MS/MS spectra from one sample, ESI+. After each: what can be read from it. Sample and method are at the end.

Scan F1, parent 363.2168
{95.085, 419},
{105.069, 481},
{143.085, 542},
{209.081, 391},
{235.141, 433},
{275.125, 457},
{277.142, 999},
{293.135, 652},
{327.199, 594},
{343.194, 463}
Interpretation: Likely formula C21H30O5 ([M+H]+, ion C21H31O5+). (p = 0.82). It comes off at 4.2 min.
Candidates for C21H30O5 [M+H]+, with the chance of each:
- 17,21-dihydroxy-5beta-pregnane-3,11,20-trione, CC12CCC(=O)CC1CCC1C2C(=O)CC2(C)C1CCC2(O)C(=O)CO: 31%
- 5beta-Dihydroaldosterone, CC12CCC(=O)CC1CCC1C2C(O)CC2(C=O)C(C(=O)CO)CCC12: 6%
- other: 63%
Assigned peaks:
- 95.085 C7H11+
- 105.069 C8H9+
- 143.085 C11H11+
- 275.125 C16H19O4+
- 277.142 C16H21O4+
- 293.135 C16H21O5+

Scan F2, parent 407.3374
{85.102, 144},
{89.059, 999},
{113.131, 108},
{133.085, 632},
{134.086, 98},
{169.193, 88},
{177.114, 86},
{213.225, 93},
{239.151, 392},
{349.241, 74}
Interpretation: Likely formula C22H46O6 ([M+H]+, ion C22H47O6+). A better scan would help confirm this. (p = 0.72). It comes off at 5.5 min.
Candidates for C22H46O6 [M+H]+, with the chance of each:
- Laureth-5, CCCCCCCCCCCCOCCOCCOCCOCCOCCO: 30%
- CCCCCCCCCC(C)COCCOCCOCCOCCOCCO: 3%
- CCCCCCCC(C)CCCOCCOCCOCCOCCOCCO: 3%
- other: 64%
Assigned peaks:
- 113.131 C8H17+
- 169.193 C12H25+

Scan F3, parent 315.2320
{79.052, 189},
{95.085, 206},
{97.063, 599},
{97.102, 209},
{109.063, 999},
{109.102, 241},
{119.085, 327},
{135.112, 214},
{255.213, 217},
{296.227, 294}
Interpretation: Tentative formulas, best first: C21H31O2+ 0.77. If right, neutral C21H30O2, [M+H]+. If C21H31O2+: assigned ions: 119.085 C9H11+, 109.063 C7H9O+, 97.063 C6H9O+, 95.085 C7H11+. It comes off at 4.3 min.

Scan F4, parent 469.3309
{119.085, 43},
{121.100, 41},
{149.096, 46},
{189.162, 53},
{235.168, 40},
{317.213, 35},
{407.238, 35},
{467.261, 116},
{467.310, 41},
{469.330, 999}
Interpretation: The ion is C30H45O4+. It comes off at 5.3 min.

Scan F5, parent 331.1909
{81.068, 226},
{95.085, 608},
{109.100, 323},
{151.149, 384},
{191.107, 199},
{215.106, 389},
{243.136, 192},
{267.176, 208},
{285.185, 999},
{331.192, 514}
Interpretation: Neutral losses: CH2O2 to 285.185. Fragments with one fitting formula: 109.100 C8H13+, 95.085 C7H11+. It comes off at 4.3 min.

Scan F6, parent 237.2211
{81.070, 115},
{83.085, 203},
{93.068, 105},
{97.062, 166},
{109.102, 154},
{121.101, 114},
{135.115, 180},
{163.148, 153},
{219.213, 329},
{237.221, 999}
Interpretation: The ion is C16H29O+. (p = 1.00). It comes off at 4.6 min.
Assigned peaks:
- 81.070 C6H9+
- 83.085 C6H11+
- 93.068 C7H9+
- 121.101 C9H13+
- 135.115 C10H15+
- 163.148 C12H19+
- 237.221 C16H29O+ precursor

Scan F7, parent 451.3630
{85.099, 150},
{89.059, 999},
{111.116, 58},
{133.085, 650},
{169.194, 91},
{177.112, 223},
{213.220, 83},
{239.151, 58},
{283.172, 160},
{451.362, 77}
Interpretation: Tentatively Hexaethylene glycol monododecyl ether, CCCCCCCCCCCCOCCOCCOCCOCCOCCOCCO or a related isomer (C24H50O7, [M+H]+). Likely class: Organooxygen compounds. (p = 0.56). It comes off at 5.5 min.
Candidates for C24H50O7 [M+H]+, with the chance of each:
- Hexaethylene glycol monododecyl ether, CCCCCCCCCCCCOCCOCCOCCOCCOCCOCCO: 56%
- other: 44%
Assigned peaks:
- 111.116 C8H15+
- 169.194 C12H25+
- 213.220 C14H29O+
- 283.172 C12H27O7+
- 451.362 C24H51O7+ precursor

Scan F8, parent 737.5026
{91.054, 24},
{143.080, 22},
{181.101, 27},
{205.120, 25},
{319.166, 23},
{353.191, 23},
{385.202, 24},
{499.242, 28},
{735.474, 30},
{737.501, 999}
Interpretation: Best ion formula, uncertain: C36H74NaO13+. Another ion of the same compound would help confirm this. It comes off at 4.3 min.

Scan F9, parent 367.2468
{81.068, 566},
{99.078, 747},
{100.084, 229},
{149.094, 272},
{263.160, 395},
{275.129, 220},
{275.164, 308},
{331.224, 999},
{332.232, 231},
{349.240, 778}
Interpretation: Likely formula C21H34O5 ([M+H]+, ion C21H35O5+). Some main peaks are unassigned, so the spectrum may be mixed. It comes off at 4.0 min.

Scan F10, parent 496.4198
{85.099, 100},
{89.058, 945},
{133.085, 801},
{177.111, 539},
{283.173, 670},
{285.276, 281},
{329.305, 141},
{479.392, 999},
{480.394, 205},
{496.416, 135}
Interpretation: Tentatively 3,6,9,12,15,18-Hexaoxadotriacontan-1-ol, CCCCCCCCCCCCCCOCCOCCOCCOCCOCCOCCO or a related isomer (C26H54O7, [M+NH4]+). Likely class: Organooxygen compounds. (p = 0.65). It comes off at 6.3 min.
Candidates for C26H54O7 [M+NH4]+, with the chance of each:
- 3,6,9,12,15,18-Hexaoxadotriacontan-1-ol, CCCCCCCCCCCCCCOCCOCCOCCOCCOCCOCCO: 65%
- other: 35%
Assigned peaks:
- 283.173 C12H27O7+
- 479.392 C26H55O7+
- 496.416 C26H58NO7+ precursor

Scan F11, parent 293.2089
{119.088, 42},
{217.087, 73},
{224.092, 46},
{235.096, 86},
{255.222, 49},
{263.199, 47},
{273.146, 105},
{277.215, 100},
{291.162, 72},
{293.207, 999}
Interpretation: Unknown. It comes off at 4.8 min.

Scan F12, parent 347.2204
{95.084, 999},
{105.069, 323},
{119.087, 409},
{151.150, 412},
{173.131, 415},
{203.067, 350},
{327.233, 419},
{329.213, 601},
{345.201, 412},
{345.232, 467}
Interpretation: Likely formula C21H30O4 ([M+H]+, ion C21H31O4+). Some main peaks are unassigned, so the spectrum may be mixed. It comes off at 4.5 min.

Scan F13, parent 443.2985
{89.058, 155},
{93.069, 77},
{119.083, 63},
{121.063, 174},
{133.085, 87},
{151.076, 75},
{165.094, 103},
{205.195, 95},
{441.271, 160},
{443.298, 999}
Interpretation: Fragments with one fitting formula: 93.069 C7H9+. It comes off at 5.2 min.

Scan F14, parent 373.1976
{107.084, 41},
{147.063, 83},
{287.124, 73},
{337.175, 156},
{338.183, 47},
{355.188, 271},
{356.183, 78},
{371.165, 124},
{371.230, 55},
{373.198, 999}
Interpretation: Likely formula C20H30O5 ([M+Na]+, ion C20H30NaO5+). It comes off at 4.4 min.

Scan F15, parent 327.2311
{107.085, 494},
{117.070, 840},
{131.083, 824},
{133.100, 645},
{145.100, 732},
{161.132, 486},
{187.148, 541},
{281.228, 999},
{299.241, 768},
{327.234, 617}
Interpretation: Fragments with one fitting formula: 161.132 C12H17+, 145.100 C11H13+, 133.100 C10H13+, 117.070 C9H9+, 107.085 C8H11+. It comes off at 4.9 min.

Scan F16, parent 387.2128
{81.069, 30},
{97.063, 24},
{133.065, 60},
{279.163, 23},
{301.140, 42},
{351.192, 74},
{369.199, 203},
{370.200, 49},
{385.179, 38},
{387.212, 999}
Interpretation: Likely formula C21H32O5 ([M+Na]+, ion C21H32NaO5+). (p = 0.80). It comes off at 4.7 min.
Assigned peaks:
- 81.069 C6H9+
- 97.063 C6H9O+
- 133.065 C9H9O+
- 369.199 C21H30NaO4+
- 387.212 C21H32NaO5+ precursor

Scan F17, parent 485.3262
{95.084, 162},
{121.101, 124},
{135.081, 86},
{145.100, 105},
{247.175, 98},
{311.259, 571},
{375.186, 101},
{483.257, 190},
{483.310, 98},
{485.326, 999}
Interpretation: Best ion formula, uncertain: C30H45O5+. It comes off at 4.1 min.

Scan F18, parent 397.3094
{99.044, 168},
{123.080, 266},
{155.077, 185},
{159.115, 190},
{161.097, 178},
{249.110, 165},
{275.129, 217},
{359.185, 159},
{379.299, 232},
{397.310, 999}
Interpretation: Best ion formula, uncertain: C27H41O2+. It comes off at 4.6 min.

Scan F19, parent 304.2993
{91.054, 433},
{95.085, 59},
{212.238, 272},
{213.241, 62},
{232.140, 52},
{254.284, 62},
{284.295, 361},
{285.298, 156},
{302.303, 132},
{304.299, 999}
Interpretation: [M]+ of C21H38N: Benzododecinium, CCCCCCCCCCCC[N+](C)(C)Cc1ccccc1, or an isomer much like it. It comes off at 5.2 min.

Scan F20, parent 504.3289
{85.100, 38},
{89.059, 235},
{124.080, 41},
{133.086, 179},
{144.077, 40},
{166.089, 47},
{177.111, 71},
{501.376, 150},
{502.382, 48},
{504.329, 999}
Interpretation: Fragments with one fitting formula: 133.086 C6H13O3+, 89.059 C4H9O2+, 85.100 C6H13+. Possible markers: 133.086 (polyethylene glycol unit), 89.059 (polyethylene glycol unit). It comes off at 6.0 min.

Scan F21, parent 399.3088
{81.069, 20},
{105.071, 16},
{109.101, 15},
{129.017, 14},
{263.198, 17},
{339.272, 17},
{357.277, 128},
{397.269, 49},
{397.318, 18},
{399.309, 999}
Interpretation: Fragments with one fitting formula: 109.101 C8H13+, 81.069 C6H9+. It comes off at 5.6 min.

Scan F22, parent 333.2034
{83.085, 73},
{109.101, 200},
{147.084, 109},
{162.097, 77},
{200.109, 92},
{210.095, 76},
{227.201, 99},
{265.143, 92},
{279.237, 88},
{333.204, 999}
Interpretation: Best ion formula, uncertain: C20H29O4+. A better scan would help confirm this. It comes off at 4.4 min.

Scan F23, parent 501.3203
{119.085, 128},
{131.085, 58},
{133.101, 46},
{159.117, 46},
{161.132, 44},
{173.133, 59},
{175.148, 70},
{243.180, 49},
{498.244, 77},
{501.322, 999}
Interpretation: Fragments with one fitting formula: 161.132 C12H17+, 131.085 C10H11+, 119.085 C9H11+. It comes off at 4.1 min.

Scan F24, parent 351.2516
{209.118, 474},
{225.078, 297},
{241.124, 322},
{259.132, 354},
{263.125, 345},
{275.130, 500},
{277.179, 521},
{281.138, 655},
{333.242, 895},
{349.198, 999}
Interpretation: Best ion formula, uncertain: C21H35O4+. It comes off at 4.2 min.

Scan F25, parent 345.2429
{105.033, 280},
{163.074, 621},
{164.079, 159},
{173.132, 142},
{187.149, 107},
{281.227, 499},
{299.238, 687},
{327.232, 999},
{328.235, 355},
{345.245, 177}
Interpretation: Best ion formula, uncertain: C22H33O3+. Another ion of the same compound would help confirm this. It comes off at 4.9 min.

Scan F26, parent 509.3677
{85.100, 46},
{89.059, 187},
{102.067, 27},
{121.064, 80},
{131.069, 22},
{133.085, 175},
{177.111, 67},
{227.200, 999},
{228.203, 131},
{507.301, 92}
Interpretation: Likely formula C26H52O9 ([M+H]+, ion C26H53O9+). (p = 0.71). It comes off at 5.1 min.
Candidates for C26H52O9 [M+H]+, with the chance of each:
- CCCCCCCCCCCC(=O)OCCOCCOCCOCCOCCOCCOCCO: 46%
- other: 54%
Assigned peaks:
- 85.100 C6H13+
- 89.059 C4H9O2+
- 121.064 C8H9O+
- 133.085 C6H13O3+
- 177.111 C8H17O4+
- 227.200 C14H27O2+

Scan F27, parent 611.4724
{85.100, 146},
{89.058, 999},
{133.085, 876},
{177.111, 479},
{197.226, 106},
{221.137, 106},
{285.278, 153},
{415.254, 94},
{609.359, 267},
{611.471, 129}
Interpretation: Tentatively CCCCCCCCCCCCCCOCCOCCOCCOCCOCCOCCOCCOCCOCCO or a related isomer (C32H66O10, [M+H]+). Likely class: Organooxygen compounds. (p = 0.51). It comes off at 6.2 min.
Candidates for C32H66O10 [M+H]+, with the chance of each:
- CCCCCCCCCCCCCCOCCOCCOCCOCCOCCOCCOCCOCCOCCO: 40%
- other: 60%
Assigned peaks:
- 85.100 C6H13+
- 89.058 C4H9O2+
- 133.085 C6H13O3+
- 177.111 C8H17O4+
- 221.137 C10H21O5+
- 285.278 C18H37O2+
- 611.471 C32H67O10+ precursor

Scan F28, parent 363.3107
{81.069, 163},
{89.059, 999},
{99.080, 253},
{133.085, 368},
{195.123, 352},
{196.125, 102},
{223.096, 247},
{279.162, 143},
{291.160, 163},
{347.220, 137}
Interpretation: Tentatively 3,6,9,12-Tetraoxatetracosan-1-ol, CCCCCCCCCCCCOCCOCCOCCOCCO or a related isomer (C20H42O5, [M+H]+). (p = 0.62). It comes off at 5.5 min.
Candidates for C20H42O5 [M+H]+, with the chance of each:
- 3,6,9,12-Tetraoxatetracosan-1-ol, CCCCCCCCCCCCOCCOCCOCCOCCO: 43%
- other: 57%
Assigned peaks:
- 81.069 C6H9+
- 99.080 C6H11O+

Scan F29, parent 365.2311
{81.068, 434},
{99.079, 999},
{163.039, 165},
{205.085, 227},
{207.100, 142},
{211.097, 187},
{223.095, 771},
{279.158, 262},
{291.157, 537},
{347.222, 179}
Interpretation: Likely formula C21H32O5 ([M+H]+, ion C21H33O5+). (p = 0.85). It comes off at 6.0 min.
Candidates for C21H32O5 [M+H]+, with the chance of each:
- CC(C)=CCC(O)C1(O)C(O)=C(C(=O)CC(C)C)C(=O)C1CC=C(C)C: 7%
- CC(C)=CCC1=C(O)C(O)(CCC(C)C)C(=O)C(C(=O)CC(C)C)=C1O: 7%
- other: 86%
Assigned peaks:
- 81.068 C6H9+
- 99.079 C6H11O+
- 163.039 C9H7O3+
- 205.085 C12H13O3+
- 207.100 C12H15O3+
- 223.095 C12H15O4+
- 279.158 C16H23O4+
- 291.157 C17H23O4+

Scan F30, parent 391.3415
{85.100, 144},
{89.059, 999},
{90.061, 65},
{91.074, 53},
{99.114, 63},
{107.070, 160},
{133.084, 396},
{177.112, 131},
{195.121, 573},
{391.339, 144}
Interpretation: Tentatively 2-[2-[2-(2-tetradecoxyethoxy)ethoxy]ethoxy]ethanol, CCCCCCCCCCCCCCOCCOCCOCCOCCO or a related isomer (C22H46O5, [M+H]+). (p = 0.70). It comes off at 6.3 min.
Candidates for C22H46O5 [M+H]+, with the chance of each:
- 2-[2-[2-(2-tetradecoxyethoxy)ethoxy]ethoxy]ethanol, CCCCCCCCCCCCCCOCCOCCOCCOCCO: 70%
- other: 30%
Assigned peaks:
- 85.100 C6H13+
- 91.074 C4H11O2+
- 107.070 C4H11O3+
- 195.121 C8H19O5+
- 391.339 C22H47O5+ precursor

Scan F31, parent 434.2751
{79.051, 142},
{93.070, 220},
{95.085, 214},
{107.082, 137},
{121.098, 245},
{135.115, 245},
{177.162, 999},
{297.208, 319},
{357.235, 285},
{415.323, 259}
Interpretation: Best ion formula, uncertain: C21H40NO8+. (p = 0.57). It comes off at 4.4 min.
Assigned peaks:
- 95.085 C7H11+
- 135.115 C10H15+
- 177.162 C13H21+
- 297.208 C20H27NO+•

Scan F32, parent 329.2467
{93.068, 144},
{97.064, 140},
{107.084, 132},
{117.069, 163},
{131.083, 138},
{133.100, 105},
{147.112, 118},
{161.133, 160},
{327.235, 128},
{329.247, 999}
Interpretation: The ion is C22H33O2+. It comes off at 5.0 min.

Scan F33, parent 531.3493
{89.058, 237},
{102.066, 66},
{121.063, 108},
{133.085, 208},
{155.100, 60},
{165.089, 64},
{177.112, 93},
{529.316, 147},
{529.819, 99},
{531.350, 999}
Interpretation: Best ion formula, uncertain: C26H52NaO9+. Another ion of the same compound would help confirm this. (p = 0.72). It comes off at 5.2 min.
Assigned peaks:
- 89.058 C4H9O2+
- 121.063 C8H9O+
- 133.085 C6H13O3+
- 165.089 C10H13O2+
- 177.112 C8H17O4+
- 531.350 C26H52NaO9+ precursor

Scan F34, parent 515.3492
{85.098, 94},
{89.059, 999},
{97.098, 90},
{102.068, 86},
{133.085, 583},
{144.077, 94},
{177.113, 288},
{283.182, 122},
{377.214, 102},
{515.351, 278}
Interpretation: Fragments with one fitting formula: 133.085 C6H13O3+, 89.059 C4H9O2+. Possible markers: 133.085 (polyethylene glycol unit), 89.059 (polyethylene glycol unit). It comes off at 6.0 min.

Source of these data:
Organism: Homo sapiens
Acquired on: maXis
Material: feces (swab extract)
Extract: 90% ethanol
Dataset: AMG 500 09202016
